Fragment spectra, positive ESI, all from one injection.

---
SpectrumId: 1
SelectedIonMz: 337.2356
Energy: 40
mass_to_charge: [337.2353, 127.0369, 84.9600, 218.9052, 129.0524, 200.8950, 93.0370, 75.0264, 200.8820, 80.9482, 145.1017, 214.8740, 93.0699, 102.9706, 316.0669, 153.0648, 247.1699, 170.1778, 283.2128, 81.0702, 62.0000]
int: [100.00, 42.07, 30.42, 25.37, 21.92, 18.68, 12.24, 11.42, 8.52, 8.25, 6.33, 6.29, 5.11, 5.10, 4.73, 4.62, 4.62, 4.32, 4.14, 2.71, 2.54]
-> Peaks explained: 145.1017 C11H13+, 129.0524 C4H10NaO3+, 127.0369 C4H8NaO3+, 93.0699 C7H9+, 81.0702 C6H9+. Tentative composition C18H34NaO4+.

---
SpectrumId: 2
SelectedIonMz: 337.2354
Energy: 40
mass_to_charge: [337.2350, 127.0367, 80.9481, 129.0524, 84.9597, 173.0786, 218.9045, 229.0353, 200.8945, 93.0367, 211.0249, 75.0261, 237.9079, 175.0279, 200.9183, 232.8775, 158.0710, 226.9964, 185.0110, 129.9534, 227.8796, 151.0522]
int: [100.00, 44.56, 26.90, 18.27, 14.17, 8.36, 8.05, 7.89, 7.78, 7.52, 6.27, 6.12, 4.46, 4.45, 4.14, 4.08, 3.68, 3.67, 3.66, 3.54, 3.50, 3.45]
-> Tentative composition C18H34NaO4+.

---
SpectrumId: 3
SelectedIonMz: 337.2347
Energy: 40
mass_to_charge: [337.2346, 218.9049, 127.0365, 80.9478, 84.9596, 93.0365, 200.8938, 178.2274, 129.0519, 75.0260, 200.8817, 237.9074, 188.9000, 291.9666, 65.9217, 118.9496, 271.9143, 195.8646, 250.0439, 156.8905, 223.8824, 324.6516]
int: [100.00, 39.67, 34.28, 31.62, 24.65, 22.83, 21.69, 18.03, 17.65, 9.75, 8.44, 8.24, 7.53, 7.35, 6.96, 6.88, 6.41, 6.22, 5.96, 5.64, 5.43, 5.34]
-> Ion formula C18H34NaO4+; adduct and structure open. This scan alone may not settle the call. Much of the strong signal is not assigned to this ion.

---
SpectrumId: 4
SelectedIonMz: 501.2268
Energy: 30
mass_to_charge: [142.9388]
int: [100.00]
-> Tentative composition C25H42O4PS2+. (p = 0.61).

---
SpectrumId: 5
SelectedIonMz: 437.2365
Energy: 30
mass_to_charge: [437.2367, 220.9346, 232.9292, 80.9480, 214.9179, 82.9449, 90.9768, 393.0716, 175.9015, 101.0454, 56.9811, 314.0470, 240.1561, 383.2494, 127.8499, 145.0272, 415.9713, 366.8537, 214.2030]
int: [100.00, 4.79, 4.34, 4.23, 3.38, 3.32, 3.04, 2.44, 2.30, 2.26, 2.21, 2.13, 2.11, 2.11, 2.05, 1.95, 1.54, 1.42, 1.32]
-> Tentative composition C18H38NaO10+. Another ion of the same compound would help confirm this.

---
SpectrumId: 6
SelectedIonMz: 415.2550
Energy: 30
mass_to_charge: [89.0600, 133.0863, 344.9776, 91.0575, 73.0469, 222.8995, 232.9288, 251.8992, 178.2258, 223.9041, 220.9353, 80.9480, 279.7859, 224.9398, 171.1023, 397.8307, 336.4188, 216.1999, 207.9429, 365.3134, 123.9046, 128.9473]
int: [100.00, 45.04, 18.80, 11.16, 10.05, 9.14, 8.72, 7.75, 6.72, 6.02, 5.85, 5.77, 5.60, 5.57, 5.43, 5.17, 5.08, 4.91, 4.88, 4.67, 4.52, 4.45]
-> [M+H]+ of C18H38O10, probably Nonaethylene glycol, OCCOCCOCCOCCOCCOCCOCCOCCOCCO. This scan alone may not settle the call. (p = 0.76).
Chance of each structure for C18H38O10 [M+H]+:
- Nonaethylene glycol, OCCOCCOCCOCCOCCOCCOCCOCCOCCO, p=76%
- something else, p=24%

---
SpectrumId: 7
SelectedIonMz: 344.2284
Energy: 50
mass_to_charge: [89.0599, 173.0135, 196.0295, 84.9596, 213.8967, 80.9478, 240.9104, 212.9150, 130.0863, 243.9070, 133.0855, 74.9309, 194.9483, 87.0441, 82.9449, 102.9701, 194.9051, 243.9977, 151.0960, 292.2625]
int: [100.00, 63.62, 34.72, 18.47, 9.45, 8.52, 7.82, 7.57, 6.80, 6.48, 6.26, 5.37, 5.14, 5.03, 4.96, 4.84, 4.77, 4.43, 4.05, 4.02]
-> Tentatively heptaethylene glycol, OCCOCCOCCOCCOCCOCCOCCO (C14H30O8, [M+NH4]+). Much of the strong signal is not assigned to this ion.

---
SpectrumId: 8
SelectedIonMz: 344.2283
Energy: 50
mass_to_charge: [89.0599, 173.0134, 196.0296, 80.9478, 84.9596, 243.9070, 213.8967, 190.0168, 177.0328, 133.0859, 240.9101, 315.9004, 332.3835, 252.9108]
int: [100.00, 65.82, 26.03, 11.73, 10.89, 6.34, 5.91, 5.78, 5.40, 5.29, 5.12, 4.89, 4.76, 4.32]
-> Tentatively heptaethylene glycol, OCCOCCOCCOCCOCCOCCOCCO (C14H30O8, [M+NH4]+). Much of the strong signal is not assigned to this ion.

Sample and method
Source given for the study: Homo sapiens
Study: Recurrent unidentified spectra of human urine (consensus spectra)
